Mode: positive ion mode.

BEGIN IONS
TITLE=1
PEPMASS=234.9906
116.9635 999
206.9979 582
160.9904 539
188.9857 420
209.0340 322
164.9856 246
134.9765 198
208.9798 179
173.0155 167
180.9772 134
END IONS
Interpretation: Ion formula probably C7H7O7S+. RT = 0.4 min

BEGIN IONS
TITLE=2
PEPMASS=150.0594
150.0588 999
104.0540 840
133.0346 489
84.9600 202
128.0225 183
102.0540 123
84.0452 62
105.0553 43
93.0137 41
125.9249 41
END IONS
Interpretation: Precursor loses CH2O2 to 104.0540. RT = 0.4 min

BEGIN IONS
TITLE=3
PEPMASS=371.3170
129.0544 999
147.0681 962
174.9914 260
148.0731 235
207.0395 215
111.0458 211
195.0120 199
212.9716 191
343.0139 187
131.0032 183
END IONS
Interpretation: Ion formula probably C22H43O4+. A better scan would help confirm this. Some main peaks are unassigned, so the spectrum may be mixed. RT = 0.5 min

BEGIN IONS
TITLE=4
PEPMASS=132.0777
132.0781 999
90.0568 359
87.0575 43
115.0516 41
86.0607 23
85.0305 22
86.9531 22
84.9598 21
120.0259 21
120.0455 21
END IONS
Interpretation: Precursor loses NH3 to 115.0516. RT = 0.3 min

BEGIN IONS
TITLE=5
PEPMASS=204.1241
204.1241 999 C9H18NO4+ (precursor)
85.0291 329 C4H5O2+ (C5H13NO2 lost)
113.0221 156
145.0505 135 C6H9O4+ (C3H9N lost)
144.1034 20
169.0849 15 C9H13O3+ (H2O + NH3 lost)
END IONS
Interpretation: Composition C9H18NO4+; not identified further. A better scan would help confirm this. (p = 0.96). RT = 0.4 min

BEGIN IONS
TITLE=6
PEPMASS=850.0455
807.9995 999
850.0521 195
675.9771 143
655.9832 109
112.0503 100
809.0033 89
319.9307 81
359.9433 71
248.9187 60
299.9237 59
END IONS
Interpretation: Precursor loses C3H6 to 807.9995. RT = 0.4 min

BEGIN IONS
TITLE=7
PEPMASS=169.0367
169.0369 999 C5H5N4O3+ (precursor)
141.0415 145 C4H5N4O2+ (CO lost)
152.0099 121
126.0307 57 C4H4N3O2+ (HNCO lost)
149.9550 32
98.0362 24
140.9618 23
147.0051 17
153.0111 16
123.0798 15
END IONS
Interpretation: Likely Uric acid, O=c1[nH]c(=O)c2[nH]c(O)nc2[nH]1 (C5H4N4O3, [M+H]+). A better scan would help confirm this. (p = 0.80). RT = 0.4 min.
Chance of each structure for C5H4N4O3 [M+H]+: Uric acid, O=c1[nH]c(=O)c2[nH]c(O)nc2[nH]1: 80% | 2,4-dihydro-1H-pyrazolo[4,3-d]pyrimidine-3,5,7-trione, O=c1[nH]c(=O)c2[nH][nH]c(=O)c2[nH]1: 3% | none of these: 17%

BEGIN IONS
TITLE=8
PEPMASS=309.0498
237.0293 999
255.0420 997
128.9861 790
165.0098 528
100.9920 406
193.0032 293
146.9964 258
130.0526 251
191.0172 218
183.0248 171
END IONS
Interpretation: Tentative formulas, best first: C12H15NaO6P+ (score 0.09, explains 73%). Precursor loses C6H10O5 to 146.9964, C6H12O6 to 128.9861. RT = 0.4 min

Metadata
Sample origin: Mus musculus
Instrument: maXis 4G
Preparation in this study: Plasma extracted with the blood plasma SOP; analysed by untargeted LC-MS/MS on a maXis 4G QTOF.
Group: germ-free mouse
Title: Nobel twin study blood plasma
